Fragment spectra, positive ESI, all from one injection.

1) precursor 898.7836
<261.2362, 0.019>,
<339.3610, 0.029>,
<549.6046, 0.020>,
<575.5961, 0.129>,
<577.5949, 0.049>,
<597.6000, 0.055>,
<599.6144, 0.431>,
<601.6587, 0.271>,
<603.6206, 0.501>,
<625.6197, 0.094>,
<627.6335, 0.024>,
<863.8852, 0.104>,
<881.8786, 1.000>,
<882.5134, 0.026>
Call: Ion formula probably C57H104NO6+. tR 27.5 min.

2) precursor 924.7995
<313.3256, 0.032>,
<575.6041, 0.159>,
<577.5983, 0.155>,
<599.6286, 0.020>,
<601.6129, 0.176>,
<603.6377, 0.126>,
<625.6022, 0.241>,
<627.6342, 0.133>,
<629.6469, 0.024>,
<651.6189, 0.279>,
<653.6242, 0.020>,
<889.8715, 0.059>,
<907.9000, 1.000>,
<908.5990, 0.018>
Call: Ion formula probably C59H106NO6+. This scan alone may not settle the call. tR 27.6 min.

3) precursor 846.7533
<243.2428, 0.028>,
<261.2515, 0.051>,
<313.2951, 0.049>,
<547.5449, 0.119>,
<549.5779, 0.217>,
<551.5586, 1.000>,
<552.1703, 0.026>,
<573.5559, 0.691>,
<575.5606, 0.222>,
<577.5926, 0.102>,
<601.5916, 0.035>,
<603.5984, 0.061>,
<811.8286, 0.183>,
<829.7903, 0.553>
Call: Ion formula probably C53H100NO6+. This scan alone may not settle the call. tR 27.5 min.

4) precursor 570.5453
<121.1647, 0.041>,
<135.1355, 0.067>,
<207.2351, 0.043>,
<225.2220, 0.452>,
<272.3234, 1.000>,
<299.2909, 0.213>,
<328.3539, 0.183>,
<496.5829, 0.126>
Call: Ion formula probably C35H72NO4+. tR 27.7 min.

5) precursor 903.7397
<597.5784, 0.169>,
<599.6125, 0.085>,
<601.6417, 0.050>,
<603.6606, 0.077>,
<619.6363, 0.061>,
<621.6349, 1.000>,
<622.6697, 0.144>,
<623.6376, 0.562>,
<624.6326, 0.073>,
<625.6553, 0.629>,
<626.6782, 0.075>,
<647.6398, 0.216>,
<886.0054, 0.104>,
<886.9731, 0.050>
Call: Composition C57H100NaO6+; not identified further. This scan alone may not settle the call. tR 27.5 min.

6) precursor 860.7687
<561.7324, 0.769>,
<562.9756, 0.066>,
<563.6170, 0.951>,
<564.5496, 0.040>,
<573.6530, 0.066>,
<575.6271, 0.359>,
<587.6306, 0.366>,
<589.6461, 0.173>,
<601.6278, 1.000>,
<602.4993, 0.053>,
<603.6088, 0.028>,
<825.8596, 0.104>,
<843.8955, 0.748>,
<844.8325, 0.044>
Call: Ion formula probably C54H102NO6+. tR 27.5 min.

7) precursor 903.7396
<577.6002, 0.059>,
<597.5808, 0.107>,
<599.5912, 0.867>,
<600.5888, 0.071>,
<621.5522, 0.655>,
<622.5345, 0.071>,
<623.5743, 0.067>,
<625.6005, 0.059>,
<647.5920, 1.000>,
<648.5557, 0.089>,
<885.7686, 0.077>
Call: Composition C57H100NaO6+; not identified further. This scan alone may not settle the call. tR 27.7 min.

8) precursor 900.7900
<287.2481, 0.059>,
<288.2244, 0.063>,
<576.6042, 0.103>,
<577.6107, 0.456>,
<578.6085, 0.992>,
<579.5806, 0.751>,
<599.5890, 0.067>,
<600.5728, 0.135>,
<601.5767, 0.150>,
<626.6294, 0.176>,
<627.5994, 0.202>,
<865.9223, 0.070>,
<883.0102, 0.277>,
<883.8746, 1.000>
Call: Ion formula probably C57H104NO6+. The selected precursor is its M+2 isotope peak. tR 27.6 min.

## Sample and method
Organism or sample type: Homo sapiens
MS platform: LTQ Velos ETD
Method: LC-MS/MS lipidomics, positive mode
Material: blood plasma
Data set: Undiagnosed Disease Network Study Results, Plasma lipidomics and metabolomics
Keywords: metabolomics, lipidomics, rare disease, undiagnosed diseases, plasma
